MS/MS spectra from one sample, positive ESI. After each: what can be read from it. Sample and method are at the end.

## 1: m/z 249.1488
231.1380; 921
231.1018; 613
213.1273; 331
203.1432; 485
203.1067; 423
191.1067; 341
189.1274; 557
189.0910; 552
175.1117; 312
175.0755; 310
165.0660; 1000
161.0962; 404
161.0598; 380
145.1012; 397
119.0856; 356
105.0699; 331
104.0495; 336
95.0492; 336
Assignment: Precursor loses H2O to 231.1380, CH2O2 to 203.1432, C2H6O to 203.1067, C2H4O2 to 189.1274. Fragments with one fitting formula: 145.1012 C11H13+, 119.0856 C9H11+, 105.0699 C8H9+, 95.0492 C6H7O+. RT = 6.2 min

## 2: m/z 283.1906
265.1789; 1000
247.1686; 917 <C16H23O2+ (2 H2O lost)>
219.1744; 894 <C15H23O+ (CH2O2 + H2O lost)>
201.1638; 336 <C15H21+ (CH6O4 lost)>
177.1274; 401 <C12H17O+>
159.1168; 315
135.1168; 589 <C10H15+>
133.1012; 311
125.0598; 706 <C7H9O2+>
121.1012; 395
119.0856; 389 <C9H11+>
109.1012; 310 <C8H13+>
107.0855; 363 <C8H11+>
99.0441; 505 <C5H7O2+>
97.0648; 443 <C6H9O+>
95.0855; 456 <C7H11+>
93.0699; 356 <C7H9+>
81.0700; 453 <C6H9+>
Assignment: Composition C16H27O4+; not identified further. Another ion of the same compound would help confirm this. RT = 7.5 min

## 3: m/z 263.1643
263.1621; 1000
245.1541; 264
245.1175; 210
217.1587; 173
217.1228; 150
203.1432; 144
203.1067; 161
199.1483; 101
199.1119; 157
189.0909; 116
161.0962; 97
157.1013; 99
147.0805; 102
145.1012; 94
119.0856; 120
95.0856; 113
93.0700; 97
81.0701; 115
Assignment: Precursor loses H2O to 245.1541, CH2O2 to 217.1587, C2H6O to 217.1228, C2H4O2 to 203.1432. Fragments with one fitting formula: 157.1013 C12H13+, 145.1012 C11H13+, 119.0856 C9H11+, 95.0856 C7H11+, 93.0700 C7H9+, 81.0701 C6H9+. RT = 7.7 min

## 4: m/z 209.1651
209.1657; 1000 <C12H21N2O+ precursor>
191.1548; 39 <C12H19N2+ (H2O lost)>
191.1066; 88
191.0704; 38
163.1116; 88 <C11H15O+ (CH6N2 lost)>
163.0754; 50
149.0962; 70 <C10H13O+ (C2H8N2 lost)>
145.1012; 50 <C11H13+ (CH8N2O lost)>
135.1168; 40 <C10H15+ (C2H6N2O lost)>
135.0805; 37 <C9H11O+ (C3H10N2 lost)>
121.1012; 53
121.0648; 44 <C8H9O+ (C4H12N2 lost)>
113.1073; 68 <C6H13N2+ (C6H8O lost)>
107.0855; 59 <C8H11+>
96.0808; 41 <C6H10N+>
93.0699; 49 <C7H9+>
81.0700; 38 <C6H9+>
79.0544; 36 <C6H7+>
Assignment: Tentative composition C12H21N2O+. RT = 6.0 min

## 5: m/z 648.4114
648.4118; 119 <C36H58NO9+ precursor>
630.4010; 404 <C36H56NO8+ (H2O lost)>
612.3903; 344 <C36H54NO7+ (2 H2O lost)>
594.3795; 1000 <C36H52NO6+ (3 H2O lost)>
576.3690; 180 <C36H50NO5+ (H8O4 lost)>
558.3578; 30
362.2330; 186 <C21H32NO4+>
346.2011; 43 <C20H28NO4+>
344.2223; 69 <C21H30NO3+>
328.1911; 37
204.1349; 36
150.0885; 84
148.1093; 31
Assignment: C36H58NO9+; most likely C36H57NO9 as [M+H]+. No structure assigned. RT = 5.9 min

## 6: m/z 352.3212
352.3214; 423 <C22H42NO2+ precursor>
289.1792; 20
271.1692; 25
238.2168; 171 <C15H28NO+>
173.0812; 26
155.0703; 25
112.1121; 1000 <C7H14N+>
Assignment: Tentative composition C22H42NO2+. Another ion of the same compound would help confirm this. RT = 7.6 min

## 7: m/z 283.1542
265.1798; 1000
247.1694; 652
223.1327; 431 <C13H19O3+ (C2H4O2 lost)>
209.1171; 280 <C12H17O3+ (C3H6O2 lost)>
163.1117; 341 <C11H15O+>
149.0961; 322 <C10H13O+>
145.1011; 237 <C11H13+>
135.0804; 340 <C9H11O+>
133.1012; 238
125.0961; 802 <C8H13O+>
113.0597; 579 <C6H9O2+>
109.0648; 333 <C7H9O+>
107.0855; 282 <C8H11+>
99.0441; 295 <C5H7O2+>
95.0855; 254 <C7H11+>
95.0491; 460 <C6H7O+>
93.0699; 245 <C7H9+>
81.0700; 258 <C6H9+>
Assignment: C15H23O5+; most likely C15H22O5 as [M+H]+. No structure assigned. RT = 6.5 min.
Candidates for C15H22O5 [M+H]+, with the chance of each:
15% artemisinin, CC1CCC2C(C)C(=O)OC3OC4(C)CCC1C32OO4
5% CC1CCC2C(C)C(=O)OC23C2OOC(C)(CCC13)O2
5% CC1CCC2CC(=O)OC3(C)OC4(C)CCC1C23OO4
4% CC1CCC2C(C)(C=O)OC3OC4(C)CCC1C32OO4
3% CC1C2(O)CC34CC(=O)OC3(CC(O)C4C)C1(C)CO2
68% something else

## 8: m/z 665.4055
403.2269; 246 <C27H31O3+>
385.2164; 604 <C27H29O2+>
239.1643; 585 <C14H23O3+>
221.1537; 622 <C14H21O2+>
167.1068; 297 <C10H15O2+>
155.1067; 1000 <C9H15O2+>
145.1012; 306 <C11H13+>
137.0962; 569 <C9H13O+>
135.1169; 245 <C10H15+>
133.1012; 315
121.1012; 554
119.0856; 306 <C9H11+>
113.0961; 411 <C7H13O+>
109.1012; 291 <C8H13+>
107.0856; 252 <C8H11+>
97.0649; 339 <C6H9O+>
95.0856; 338 <C7H11+>
93.0699; 296 <C7H9+>
Assignment: Tentative composition C40H57O8+. RT = 7.3 min

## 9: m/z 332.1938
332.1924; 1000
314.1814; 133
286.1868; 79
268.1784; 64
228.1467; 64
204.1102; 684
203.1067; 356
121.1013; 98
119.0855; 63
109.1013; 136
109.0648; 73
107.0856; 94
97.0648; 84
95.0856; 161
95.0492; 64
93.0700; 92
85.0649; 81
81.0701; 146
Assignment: Tentative composition C20H27O4+. The selected precursor is its M+1 isotope peak. RT = 8.1 min

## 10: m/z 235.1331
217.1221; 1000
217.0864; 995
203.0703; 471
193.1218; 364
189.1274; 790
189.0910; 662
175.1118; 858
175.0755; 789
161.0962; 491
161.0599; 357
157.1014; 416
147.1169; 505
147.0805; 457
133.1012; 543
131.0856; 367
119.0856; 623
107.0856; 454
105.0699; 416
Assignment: Precursor loses H2O to 217.1221, CH2O2 to 189.1274, C2H6O to 189.0910, C2H4O2 to 175.1118. Fragments with one fitting formula: 157.1014 C12H13+, 147.1169 C11H15+, 131.0856 C10H11+, 119.0856 C9H11+, 107.0856 C8H11+, 105.0699 C8H9+. RT = 5.9 min

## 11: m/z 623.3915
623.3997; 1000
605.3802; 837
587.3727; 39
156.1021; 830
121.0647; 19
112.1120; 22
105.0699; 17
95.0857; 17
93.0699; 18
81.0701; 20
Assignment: Precursor loses H2O to 605.3802. Fragments with one fitting formula: 156.1021 C8H14NO2+. Tentative formulas, best first: C33H55N2O9+, score 0.50. RT = 7.2 min

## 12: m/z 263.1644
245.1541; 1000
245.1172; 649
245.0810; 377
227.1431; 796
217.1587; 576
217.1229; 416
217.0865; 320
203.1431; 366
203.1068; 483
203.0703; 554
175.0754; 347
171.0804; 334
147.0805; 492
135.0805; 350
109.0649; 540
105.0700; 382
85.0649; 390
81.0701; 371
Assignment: Precursor loses H2O to 245.1541, 2 H2O to 227.1431, CH2O2 to 217.1587, C2H6O to 217.1229. Fragments with one fitting formula: 135.0805 C9H11O+, 109.0649 C7H9O+, 105.0700 C8H9+, 85.0649 C5H9O+, 81.0701 C6H9+. RT = 6.5 min

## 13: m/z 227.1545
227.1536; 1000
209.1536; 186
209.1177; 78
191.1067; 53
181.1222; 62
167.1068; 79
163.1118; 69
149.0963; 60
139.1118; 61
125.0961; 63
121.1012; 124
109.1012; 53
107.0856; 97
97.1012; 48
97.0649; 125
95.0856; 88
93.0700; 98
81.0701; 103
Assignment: Tentative composition C15H19N2+. This spectrum alone may not be enough to confirm it. RT = 6.4 min

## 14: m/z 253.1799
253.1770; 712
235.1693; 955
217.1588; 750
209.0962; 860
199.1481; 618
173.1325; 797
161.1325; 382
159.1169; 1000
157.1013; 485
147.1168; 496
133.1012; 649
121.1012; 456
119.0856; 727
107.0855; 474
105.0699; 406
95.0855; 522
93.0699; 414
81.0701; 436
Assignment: Precursor loses H2O to 235.1693, 2 H2O to 217.1588, 3 H2O to 199.1481. Fragments with one fitting formula: 161.1325 C12H17+, 147.1168 C11H15+, 119.0856 C9H11+, 107.0855 C8H11+, 105.0699 C8H9+, 95.0855 C7H11+, 93.0699 C7H9+, 81.0701 C6H9+. RT = 7.9 min

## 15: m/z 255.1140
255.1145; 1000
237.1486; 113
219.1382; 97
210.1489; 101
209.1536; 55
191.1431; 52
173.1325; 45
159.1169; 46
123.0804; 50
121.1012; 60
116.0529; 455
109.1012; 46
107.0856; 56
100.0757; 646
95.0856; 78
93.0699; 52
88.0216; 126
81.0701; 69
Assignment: Precursor loses HCl to 219.1382. Fragments with one fitting formula: 173.1325 C13H17+, 159.1169 C12H15+, 109.1012 C8H13+, 107.0856 C8H11+, 100.0757 C5H10NO+, 95.0856 C7H11+, 93.0699 C7H9+, 81.0701 C6H9+. RT = 7.2 min

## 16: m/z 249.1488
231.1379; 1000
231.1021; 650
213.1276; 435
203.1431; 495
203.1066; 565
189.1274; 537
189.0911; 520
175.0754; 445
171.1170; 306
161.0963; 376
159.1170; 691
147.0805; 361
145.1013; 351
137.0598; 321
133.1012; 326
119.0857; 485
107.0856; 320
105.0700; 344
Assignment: Precursor loses H2O to 231.1379, CH2O2 to 203.1431, C2H6O to 203.1066, C2H4O2 to 189.1274. Fragments with one fitting formula: 171.1170 C13H15+, 159.1170 C12H15+, 145.1013 C11H13+, 137.0598 C8H9O2+, 119.0857 C9H11+, 107.0856 C8H11+, 105.0700 C8H9+. RT = 6.6 min

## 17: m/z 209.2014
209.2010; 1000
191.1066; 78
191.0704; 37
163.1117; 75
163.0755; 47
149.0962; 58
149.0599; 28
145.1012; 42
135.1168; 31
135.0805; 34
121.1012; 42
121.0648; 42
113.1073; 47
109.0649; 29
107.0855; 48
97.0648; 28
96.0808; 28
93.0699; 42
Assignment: Fragments with one fitting formula: 135.1168 C10H15+, 113.1073 C6H13N2+, 107.0855 C8H11+, 96.0808 C6H10N+, 93.0699 C7H9+. RT = 6.0 min

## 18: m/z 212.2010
212.2010; 1000 <C13H26NO+ precursor>
195.1746; 332 <C13H23O+ (NH3 lost)>
177.1639; 578 <C13H21+ (H2O + NH3 lost)>
135.1167; 208 <C10H15+ (C3H11NO lost)>
121.1013; 312
119.0604; 238
111.1170; 188 <C8H15+>
111.0804; 175 <C7H11O+>
107.0856; 291 <C8H11+>
100.0758; 200 <C5H10NO+>
97.1013; 569 <C7H13+>
97.0649; 238 <C6H9O+>
95.0856; 371 <C7H11+>
94.0651; 189 <C6H8N+>
93.0700; 187 <C7H9+>
84.0445; 245 <C4H6NO+>
83.0857; 372 <C6H11+>
81.0701; 339 <C6H9+>
Assignment: A weak lead: FA 13:1 amide, C13H25NO, [M+H]+. RT = 7.6 min

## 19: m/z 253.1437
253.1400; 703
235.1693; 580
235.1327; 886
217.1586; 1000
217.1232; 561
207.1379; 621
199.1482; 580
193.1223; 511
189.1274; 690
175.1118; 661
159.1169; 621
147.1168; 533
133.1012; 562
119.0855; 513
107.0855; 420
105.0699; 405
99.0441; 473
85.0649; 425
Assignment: Precursor loses H2O to 235.1327, 2 H2O to 217.1232, CH2O2 to 207.1379, CH2O2 + H2O to 189.1274. Fragments with one fitting formula: 159.1169 C12H15+, 147.1168 C11H15+, 119.0855 C9H11+, 107.0855 C8H11+, 105.0699 C8H9+, 99.0441 C5H7O2+, 85.0649 C5H9O+. RT = 6.2 min

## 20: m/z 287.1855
287.1849; 599 <C15H27O5+ precursor>
269.1547; 271
269.1173; 376
231.1592; 868 <C12H23O4+ (C3H4O lost)>
167.1431; 460 <C11H19O+>
149.1326; 1000 <C11H17+>
125.0962; 311 <C8H13O+>
121.1012; 378
111.0804; 338 <C7H11O+>
109.1012; 449 <C8H13+>
107.0856; 542 <C8H11+>
97.1013; 274 <C7H13+>
97.0649; 371 <C6H9O+>
95.0856; 581 <C7H11+>
93.0700; 535 <C7H9+>
85.0649; 274 <C5H9O+>
83.0857; 552 <C6H11+>
81.0701; 638 <C6H9+>
Assignment: C15H27O5+; most likely C15H26O5 as [M+H]+. No structure assigned. RT = 7.2 min.
Candidates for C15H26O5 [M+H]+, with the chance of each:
22% 12-(oxiran-2-ylmethoxy)-12-oxododecanoic acid, O=C(O)CCCCCCCCCCC(=O)OCC1CO1
4% O=C1CCCCCCCCCCC(=O)OC(CO)CO1 (in silico)
74% something else

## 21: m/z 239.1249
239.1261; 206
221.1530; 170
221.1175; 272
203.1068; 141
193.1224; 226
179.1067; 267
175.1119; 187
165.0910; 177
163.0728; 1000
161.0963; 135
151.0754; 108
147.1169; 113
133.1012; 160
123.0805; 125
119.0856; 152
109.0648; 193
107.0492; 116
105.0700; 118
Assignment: Fragments with one fitting formula: 165.0910 C10H13O2+. RT = 5.8 min

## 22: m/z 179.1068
179.1066; 389 <C11H15O2+ precursor>
161.0961; 244 <C11H13O+ (H2O lost)>
161.0599; 1000
151.1119; 188 <C10H15O+ (CO lost)>
147.0441; 269
137.0962; 110 <C9H13O+ (C2H2O lost)>
133.1012; 326
133.0649; 191 <C9H9O+ (C2H6O lost)>
119.0856; 773 <C9H11+ (C2H4O2 lost)>
119.0492; 822 <C8H7O+ (C3H8O lost)>
109.0649; 88 <C7H9O+ (C4H6O lost)>
107.0856; 84 <C8H11+ (C3H4O2 lost)>
105.0700; 231 <C8H9+ (C3H6O2 lost)>
95.0856; 82 <C7H11+ (C4H4O2 lost)>
95.0492; 88 <C6H7O+ (C5H8O lost)>
93.0700; 79 <C7H9+ (C4H6O2 lost)>
91.0543; 216 <C7H7+ (C4H8O2 lost)>
81.0701; 73 <C6H9+ (C5H6O2 lost)>
Assignment: Composition C11H15O2+; not identified further. Possibly formed in the source. RT = 6.0 min

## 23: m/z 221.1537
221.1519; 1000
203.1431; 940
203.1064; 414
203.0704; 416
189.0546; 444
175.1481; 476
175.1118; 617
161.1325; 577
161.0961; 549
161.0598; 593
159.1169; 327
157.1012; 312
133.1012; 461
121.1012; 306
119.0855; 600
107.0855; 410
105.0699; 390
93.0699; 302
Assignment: Precursor loses H2O to 203.1431, CH2O2 to 175.1481, C2H6O to 175.1118, C2H4O2 to 161.1325. Tentative formulas, best first: C14H21O2+, score 0.93. Assuming C14H21O2+: fragments: 203.1431 C14H19O+, 175.1481 C13H19+, 175.1118 C12H15O+, 161.1325 C12H17+, 161.0961 C11H13O+, 159.1169 C12H15+, 157.1012 C12H13+, 119.0855 C9H11+, 107.0855 C8H11+, 105.0699 C8H9+, 93.0699 C7H9+. RT = 6.8 min

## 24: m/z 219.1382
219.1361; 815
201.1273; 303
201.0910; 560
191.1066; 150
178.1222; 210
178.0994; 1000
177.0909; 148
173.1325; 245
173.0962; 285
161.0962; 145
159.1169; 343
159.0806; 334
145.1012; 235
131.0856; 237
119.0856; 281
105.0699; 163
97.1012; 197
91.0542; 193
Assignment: Precursor loses H2O to 201.1273, CH2O2 to 173.1325, C2H6O to 173.0962, C2H4O2 to 159.1169. Fragments with one fitting formula: 173.1325 C13H17+, 159.1169 C12H15+, 145.1012 C11H13+, 131.0856 C10H11+, 119.0856 C9H11+, 105.0699 C8H9+, 97.1012 C7H13+, 91.0542 C7H7+. RT = 6.6 min

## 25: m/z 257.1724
257.1710; 1000 <C12H26NaO4+ precursor>
239.1639; 116
239.1056; 46
239.0684; 42
225.0550; 45
221.1537; 97
211.1123; 38
197.0598; 76
133.1013; 39
123.0805; 41
119.0856; 48 <C9H11+>
109.1013; 43 <C8H13+>
109.0649; 44 <C7H9O+>
107.0856; 46 <C8H11+>
95.0856; 85 <C7H11+>
93.0699; 41 <C7H9+>
85.0649; 41 <C5H9O+>
81.0701; 62 <C6H9+>
Assignment: C12H26NaO4+; most likely C12H26O4 as [M+Na]+. No structure assigned. Another ion of the same compound would help confirm this. RT = 7.6 min

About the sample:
Source given for the study: environmental samples
Acquired on: Q Exactive
This injection: material: aerosol filter extract
Data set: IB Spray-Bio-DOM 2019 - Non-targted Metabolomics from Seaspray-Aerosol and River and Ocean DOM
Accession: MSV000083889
